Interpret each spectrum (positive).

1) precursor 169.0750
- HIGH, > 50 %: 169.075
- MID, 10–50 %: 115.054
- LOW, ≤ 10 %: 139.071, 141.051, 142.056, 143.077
Tentatively Norharman, c1ccc2c(c1)[nH]c1cnccc12 or a related isomer (C11H8N2, [M+H]+). Class: Indoles and derivatives. Retention time: 160 s.
Assigned peaks: m/z 115.054 C9H7+ loss of C2H2N2; m/z 169.075 C11H9N2+ (precursor)
Chance of each structure for C11H8N2 [M+H]+: 0.44 Norharman, c1ccc2c(c1)[nH]c1cnccc12; 0.56 none of these

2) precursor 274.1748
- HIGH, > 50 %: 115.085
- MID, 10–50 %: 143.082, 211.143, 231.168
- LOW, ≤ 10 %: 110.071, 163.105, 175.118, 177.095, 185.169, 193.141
Neutral losses: HNCO to 231.168. Fragments with one fitting formula: 163.105 C6H15N2O3+, 115.085 C5H11N2O+. Candidate ion formulas, none certain: C12H24N3O4+ (score 0.11, explains 60%). Retention time: 185 s.

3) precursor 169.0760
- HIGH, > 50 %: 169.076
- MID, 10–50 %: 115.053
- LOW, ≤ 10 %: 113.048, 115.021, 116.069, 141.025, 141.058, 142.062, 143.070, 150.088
C11H9N2+; most likely C11H8N2 as [M+H]+. No structure assigned. A better scan would help confirm this. Retention time: 194 s.
Assigned peaks: m/z 115.053 C9H7+ loss of C2H2N2; m/z 169.076 C11H9N2+ (precursor)
Chance of each structure for C11H8N2 [M+H]+: 0.35 Norharman, c1ccc2c(c1)[nH]c1cnccc12; 0.10 Carboline, c1ccc2c(c1)[nH]c1ncccc12; 0.06 1H-pyrrolo[3,2-h]quinoline, c1cnc2c(c1)ccc1cc[nH]c12; 0.03 3H-pyrrolo[2,3-c]isoquinoline, c1ccc2c(c1)cnc1[nH]ccc12; 0.46 none of these

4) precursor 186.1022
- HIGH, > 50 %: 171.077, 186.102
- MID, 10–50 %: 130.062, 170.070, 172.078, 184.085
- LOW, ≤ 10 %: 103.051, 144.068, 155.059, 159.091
C11H12N3+; most likely C11H11N3 as [M+H]+. No structure assigned. Retention time: 222 s.
Assigned peaks: m/z 155.059 C10H7N2+ loss of CH5N; m/z 159.091 C10H11N2+ loss of HCN; m/z 170.070 C10H8N3+ loss of CH4; m/z 186.102 C11H12N3+ (precursor)
Chance of each structure for C11H11N3 [M+H]+: 0.38 N-methyl-5-phenylpyrimidin-2-amine, CNc1ncc(-c2ccccc2)cn1; 0.62 none of these

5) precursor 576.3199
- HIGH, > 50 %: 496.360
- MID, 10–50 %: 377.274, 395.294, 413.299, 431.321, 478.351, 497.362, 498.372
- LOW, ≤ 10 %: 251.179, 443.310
Candidate ion formulas, none certain: C28H52NO7P2+ (score 0.13, explains 97%). Retention time: 229 s.

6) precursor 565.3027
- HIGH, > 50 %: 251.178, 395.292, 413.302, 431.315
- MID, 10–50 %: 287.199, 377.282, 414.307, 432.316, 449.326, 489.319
C27H49O10S+; most likely C27H48O10S as [M+H]+. No structure assigned. Class: Steroids and steroid derivatives. Retention time: 237 s.
Assigned peaks: m/z 251.178 C19H23+; m/z 377.282 C24H41OS+ loss of C3H8O9; m/z 395.292 C24H43O2S+ loss of C3H6O8; m/z 413.302 C24H45O3S+ loss of C3H4O7; m/z 431.315 C24H47O4S+ loss of C3H2O6; m/z 449.326 C24H49O5S+ loss of C3O5

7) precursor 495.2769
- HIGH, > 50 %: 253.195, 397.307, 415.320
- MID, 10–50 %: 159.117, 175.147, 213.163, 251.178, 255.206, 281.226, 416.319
C27H43O6S+; most likely C27H46O8S as [M+H-2H2O]+. No structure assigned. Class: Steroids and steroid derivatives. Retention time: 248 s.
Assigned peaks: m/z 159.117 C12H15+; m/z 175.147 C13H19+; m/z 213.163 C16H21+; m/z 251.178 C19H23+; m/z 397.307 C27H41O2+ loss of H2O4S; m/z 415.320 C27H43O3+ loss of SO3
Chance of each structure for C27H46O8S [M+H-2H2O]+: 0.08 CC(CCC1OCC1COS(=O)(=O)O)C1CCC2C3C(O)CC4CC(O)CCC4(C)C3CC(O)C12C (in silico); 0.03 CC(COS(=O)(=O)O)C(=O)CCC(C)C1CCC2C3C(O)CC4CC(O)CCC4(C)C3CC(O)C12C (in silico); 0.89 none of these

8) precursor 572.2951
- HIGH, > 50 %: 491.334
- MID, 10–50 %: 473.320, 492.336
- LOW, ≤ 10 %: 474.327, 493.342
Ion formula probably C26H48NNaO9P+. Another ion of the same compound would help confirm this. Much of the strong signal is not assigned to this ion. Retention time: 258 s.

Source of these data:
Source given for the study: animalia
Mass spectrometer: maXis
Preparation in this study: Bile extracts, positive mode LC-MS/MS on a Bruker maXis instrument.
Method: positive mode LC-MS/MS, maXis
Material: bile
Dataset: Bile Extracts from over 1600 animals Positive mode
Tags: Bile Acids, Animals, Bile Salts
